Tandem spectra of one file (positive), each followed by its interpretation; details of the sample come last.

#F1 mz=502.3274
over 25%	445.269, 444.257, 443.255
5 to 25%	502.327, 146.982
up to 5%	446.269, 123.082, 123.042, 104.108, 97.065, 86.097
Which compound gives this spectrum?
Ion C24H50NNaO6P+, likely [M+Na]+ of C24H50NO6P; structure open. RT = 7.3 min.
Fragment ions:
  m/z 502.327 C24H50NNaO6P+ (precursor)
  m/z 445.269 C21H43NaO6P+ loss of C3H7N
  m/z 443.255 C21H41NaO6P+ loss of C3H9N
  m/z 146.982 C2H5NaO4P+
  m/z 86.097 C5H12N+

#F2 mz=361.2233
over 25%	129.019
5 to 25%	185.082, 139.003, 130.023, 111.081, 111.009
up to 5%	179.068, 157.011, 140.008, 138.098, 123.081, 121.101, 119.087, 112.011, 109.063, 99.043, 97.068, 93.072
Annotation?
[M+H]+ of C18H32O7, probably Tributyl citrate, CCCCOC(=O)CC(O)(CC(=O)OCCCC)C(=O)OCCCC. RT = 7.9 min.
Fragment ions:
  m/z 185.082 C9H13O4+
  m/z 129.019 C5H5O4+
  m/z 111.081 C7H11O+
  m/z 111.009 C5H3O3+
Possible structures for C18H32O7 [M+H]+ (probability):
  79% Tributyl citrate, CCCCOC(=O)CC(O)(CC(=O)OCCCC)C(=O)OCCCC
  5% dibutyl 2-(1-butylperoxyethenyl)-2-hydroxybutanedioate, C=C(OOCCCC)C(O)(CC(=O)OCCCC)C(=O)OCCCC
  4% tris(2-methylpropyl) 2-hydroxypropane-1,2,3-tricarboxylate, CC(C)COC(=O)CC(O)(CC(=O)OCC(C)C)C(=O)OCC(C)C
  12% not listed

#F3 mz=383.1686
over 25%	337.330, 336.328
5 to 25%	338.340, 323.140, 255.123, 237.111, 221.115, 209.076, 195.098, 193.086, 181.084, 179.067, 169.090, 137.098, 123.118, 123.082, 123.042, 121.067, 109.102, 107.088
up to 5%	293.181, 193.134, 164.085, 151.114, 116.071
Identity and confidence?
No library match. No formula scored well. Losses from the precursor: C6H10O4 to 237.111. By mass alone: 137.098 C9H13O+, 123.118 C9H15+, 123.082 C8H11O+, 121.067 C8H9O+, 109.102 C8H13+. RT = 7.8 min

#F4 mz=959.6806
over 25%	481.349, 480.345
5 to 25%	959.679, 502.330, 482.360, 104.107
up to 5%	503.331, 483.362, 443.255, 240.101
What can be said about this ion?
Best ion formula, uncertain: C48H101N2O12P2+. RT = 7.3 min.
Fragment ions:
  m/z 959.679 C48H101N2O12P2+ (precursor)
  m/z 104.107 C5H14NO+

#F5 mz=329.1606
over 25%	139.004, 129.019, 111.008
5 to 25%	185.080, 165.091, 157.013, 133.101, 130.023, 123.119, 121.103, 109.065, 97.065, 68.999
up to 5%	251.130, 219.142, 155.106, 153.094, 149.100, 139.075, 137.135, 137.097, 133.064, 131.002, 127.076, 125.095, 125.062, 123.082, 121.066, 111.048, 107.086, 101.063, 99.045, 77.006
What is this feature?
Ion C16H25O7+, likely [M+H]+ of C16H24O7; structure open. RT = 7.9 min.
Fragment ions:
  m/z 157.013 C6H5O5+
  m/z 137.097 C9H13O+
  m/z 129.019 C5H5O4+
  m/z 125.062 C7H9O2+
  m/z 123.119 C9H15+
  m/z 123.082 C8H11O+
  m/z 121.103 C9H13+
  m/z 121.066 C8H9O+
  m/z 111.008 C5H3O3+
  m/z 109.065 C7H9O+
  m/z 97.065 C6H9O+
  m/z 68.999 C3HO2+

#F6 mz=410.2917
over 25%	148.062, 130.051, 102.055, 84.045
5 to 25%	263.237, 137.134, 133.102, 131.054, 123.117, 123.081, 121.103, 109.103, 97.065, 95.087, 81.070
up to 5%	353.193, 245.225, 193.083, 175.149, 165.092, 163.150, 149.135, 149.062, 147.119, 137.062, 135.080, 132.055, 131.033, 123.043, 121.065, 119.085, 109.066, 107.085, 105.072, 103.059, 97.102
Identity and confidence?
Ion C23H40NO5+, likely [M+H]+ of C23H39NO5; structure open. Class: Carboxylic acids and derivatives. RT = 7.4 min.
Fragment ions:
  m/z 263.237 C18H31O+
  m/z 148.062 C5H10NO4+
  m/z 147.119 C11H15+
  m/z 137.134 C10H17+
  m/z 133.102 C10H13+
  m/z 130.051 C5H8NO3+
  m/z 123.117 C9H15+
  m/z 123.081 C8H11O+
  m/z 121.103 C9H13+
  m/z 102.055 C4H8NO2+
  m/z 97.065 C6H9O+
  m/z 95.087 C7H11+
  m/z 84.045 C4H6NO+
  m/z 81.070 C6H9+

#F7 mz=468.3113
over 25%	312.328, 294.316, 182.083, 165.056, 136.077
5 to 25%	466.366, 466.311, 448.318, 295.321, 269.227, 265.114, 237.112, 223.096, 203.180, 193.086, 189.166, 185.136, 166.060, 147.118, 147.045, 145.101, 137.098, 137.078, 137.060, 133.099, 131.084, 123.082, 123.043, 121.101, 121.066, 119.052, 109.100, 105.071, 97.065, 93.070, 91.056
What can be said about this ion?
Tentatively the lipid FA 20:4 amide of tyrosine (C29H41NO4, [M+H]+). RT = 7.8 min.
Fragment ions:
  m/z 269.227 C20H29+
  m/z 203.180 C15H23+
  m/z 189.166 C14H21+
  m/z 182.083 C9H12NO3+
  m/z 165.056 C9H9O3+
  m/z 147.118 C11H15+
  m/z 147.045 C9H7O2+
  m/z 145.101 C11H13+
  m/z 137.098 C9H13O+
  m/z 137.060 C8H9O2+
  m/z 136.077 C8H10NO+
  m/z 123.082 C8H11O+
  m/z 121.101 C9H13+
  m/z 121.066 C8H9O+
  m/z 105.071 C8H9+
  m/z 97.065 C6H9O+
  m/z 93.070 C7H9+
  m/z 91.056 C7H7+

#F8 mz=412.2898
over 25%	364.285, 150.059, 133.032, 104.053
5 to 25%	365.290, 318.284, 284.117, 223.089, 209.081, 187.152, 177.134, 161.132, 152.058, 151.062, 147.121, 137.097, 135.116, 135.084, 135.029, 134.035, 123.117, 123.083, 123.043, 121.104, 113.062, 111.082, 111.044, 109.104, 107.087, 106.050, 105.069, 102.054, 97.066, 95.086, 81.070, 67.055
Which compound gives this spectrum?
Tentatively the lipid FA 18:2 amide of methionine (C23H41NO3S, [M+H]+). RT = 8.2 min.
Fragment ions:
  m/z 364.285 C22H38NO3+ loss of CH4S
  m/z 187.152 C11H23S+
  m/z 150.059 C5H12NO2S+
  m/z 147.121 C8H19S+
  m/z 137.097 C9H13O+
  m/z 135.084 C6H15OS+
  m/z 133.032 C5H9O2S+
  m/z 123.117 C9H15+
  m/z 113.062 C6H9O2+
  m/z 111.082 C7H11O+
  m/z 111.044 C6H7O2+
  m/z 107.087 C8H11+
  m/z 106.050 C3H8NO3+
  m/z 104.053 C4H10NS+
  m/z 97.066 C6H9O+
  m/z 95.086 C7H11+
  m/z 81.070 C6H9+
  m/z 67.055 C5H7+

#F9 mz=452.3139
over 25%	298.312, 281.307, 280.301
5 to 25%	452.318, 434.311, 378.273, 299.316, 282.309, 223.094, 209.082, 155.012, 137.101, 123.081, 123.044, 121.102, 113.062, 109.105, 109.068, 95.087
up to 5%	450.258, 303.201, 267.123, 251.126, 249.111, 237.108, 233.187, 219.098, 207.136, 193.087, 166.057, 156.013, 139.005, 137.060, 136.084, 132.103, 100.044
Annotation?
Probably LPE O-17:1, C22H46NO6P, as [M+H]+. RT = 7.5 min.
Fragment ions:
  m/z 452.318 C22H47NO6P+ (precursor)
  m/z 298.312 C19H40NO+
  m/z 280.301 C19H38N+
  m/z 193.087 C11H13O3+
  m/z 155.012 C3H8O5P+
  m/z 123.081 C8H11O+
  m/z 123.044 C7H7O2+
  m/z 121.102 C9H13+
  m/z 113.062 C6H9O2+
  m/z 95.087 C7H11+

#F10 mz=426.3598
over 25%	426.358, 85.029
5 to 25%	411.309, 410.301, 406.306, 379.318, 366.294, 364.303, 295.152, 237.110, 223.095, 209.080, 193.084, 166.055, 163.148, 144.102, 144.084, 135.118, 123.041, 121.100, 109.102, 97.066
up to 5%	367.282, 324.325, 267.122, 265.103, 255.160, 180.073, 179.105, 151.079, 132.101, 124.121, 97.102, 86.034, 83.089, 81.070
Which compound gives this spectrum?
Ion formula C25H48NO4+; adduct and structure open. RT = 7.7 min

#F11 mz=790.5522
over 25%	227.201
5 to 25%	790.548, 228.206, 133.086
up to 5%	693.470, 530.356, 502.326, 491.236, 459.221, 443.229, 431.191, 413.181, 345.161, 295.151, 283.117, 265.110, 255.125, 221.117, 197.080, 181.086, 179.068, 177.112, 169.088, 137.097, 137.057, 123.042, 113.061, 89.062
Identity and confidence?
[M+NH4]+ of C38H76O15; a weak lead is CCCCCCCCCCCC(=O)OCCOCCOCCOCCOCCOCCOCCOCCOCCOCCOCCOCCOCCO or something close to it. RT = 7.4 min.
Fragment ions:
  m/z 502.326 C22H48NO11+
  m/z 227.201 C14H27O2+
  m/z 133.086 C6H13O3+
  m/z 89.062 C4H9O2+
Possible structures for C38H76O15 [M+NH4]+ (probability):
  68% CCCCCCCCCCCC(=O)OCCOCCOCCOCCOCCOCCOCCOCCOCCOCCOCCOCCOCCO
  32% not listed

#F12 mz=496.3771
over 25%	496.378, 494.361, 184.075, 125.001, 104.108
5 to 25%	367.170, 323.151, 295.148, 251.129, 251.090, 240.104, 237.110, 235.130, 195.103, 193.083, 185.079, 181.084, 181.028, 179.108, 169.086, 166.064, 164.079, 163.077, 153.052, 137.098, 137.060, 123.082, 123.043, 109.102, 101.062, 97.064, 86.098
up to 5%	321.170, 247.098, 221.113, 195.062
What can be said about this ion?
Tentatively the lipid LPC O-17:0 (C25H54NO6P, [M+H]+). RT = 7.5 min.
Fragment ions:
  m/z 496.378 C25H55NO6P+ (precursor)
  m/z 195.103 C11H15O3+
  m/z 184.075 C5H15NO4P+
  m/z 181.028 C5H10O5P+
  m/z 179.108 C11H15O2+
  m/z 169.086 C9H13O3+
  m/z 166.064 C5H13NO3P+
  m/z 163.077 C10H11O2+
  m/z 137.098 C9H13O+
  m/z 137.060 C8H9O2+
  m/z 125.001 C2H6O4P+
  m/z 123.082 C8H11O+
  m/z 109.102 C8H13+
  m/z 104.108 C5H14NO+
  m/z 86.098 C5H12N+

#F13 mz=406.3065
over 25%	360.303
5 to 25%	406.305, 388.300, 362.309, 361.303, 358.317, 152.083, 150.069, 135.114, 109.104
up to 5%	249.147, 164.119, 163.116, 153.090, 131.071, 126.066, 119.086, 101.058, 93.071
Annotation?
Ion C23H40N3O3+, likely [M+H]+ of C23H39N3O3; structure open. RT = 7.7 min.
Fragment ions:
  m/z 406.305 C23H40N3O3+ (precursor)
  m/z 388.300 C23H38N3O2+ loss of H2O
  m/z 360.303 C22H38N3O+ loss of CH2O2
  m/z 164.119 C9H14N3+
  m/z 152.083 C7H10N3O+
  m/z 135.114 C5H15N2O2+
  m/z 131.071 C6H11O3+
  m/z 126.066 C5H8N3O+
  m/z 93.071 C7H9+

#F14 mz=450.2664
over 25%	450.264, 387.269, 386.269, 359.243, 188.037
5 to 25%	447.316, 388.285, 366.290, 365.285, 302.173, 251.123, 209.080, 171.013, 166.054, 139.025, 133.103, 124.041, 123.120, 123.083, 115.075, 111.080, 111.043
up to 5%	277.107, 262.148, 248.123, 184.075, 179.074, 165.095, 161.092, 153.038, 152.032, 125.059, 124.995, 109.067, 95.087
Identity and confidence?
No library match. No formula scored well. By mass alone: 133.103 C10H13+, 124.041 C6H6NO2+. RT = 7.2 min

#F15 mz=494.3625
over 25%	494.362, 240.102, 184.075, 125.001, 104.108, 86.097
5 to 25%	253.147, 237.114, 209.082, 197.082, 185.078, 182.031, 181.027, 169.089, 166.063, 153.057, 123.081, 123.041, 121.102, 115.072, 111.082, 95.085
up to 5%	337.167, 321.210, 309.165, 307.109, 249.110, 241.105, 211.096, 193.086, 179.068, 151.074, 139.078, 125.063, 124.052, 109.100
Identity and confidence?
Tentatively the lipid LPC O-17:1 (C25H52NO6P, [M+H]+). RT = 7.6 min.
Fragment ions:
  m/z 494.362 C25H53NO6P+ (precursor)
  m/z 240.102 C8H19NO5P+
  m/z 184.075 C5H15NO4P+
  m/z 181.027 C5H10O5P+
  m/z 166.063 C5H13NO3P+
  m/z 153.057 C8H9O3+
  m/z 125.001 C2H6O4P+
  m/z 123.081 C8H11O+
  m/z 121.102 C9H13+
  m/z 111.082 C7H11O+
  m/z 104.108 C5H14NO+
  m/z 95.085 C7H11+
  m/z 86.097 C5H12N+

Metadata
Organism listed for the study: Homo sapiens
Acquired on: maXis
Study design: A foodomics reference dataset profiling metabolites of many foods, beverages, feces and plasma by untargeted LC-MS/MS. Each run is a different food item, so there is no designed comparison between conditions.
Extract: ethanol
Material: pork.salami
Method: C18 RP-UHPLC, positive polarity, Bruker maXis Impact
Project: CIAO C18-LC-MS/MS Positive Polarity
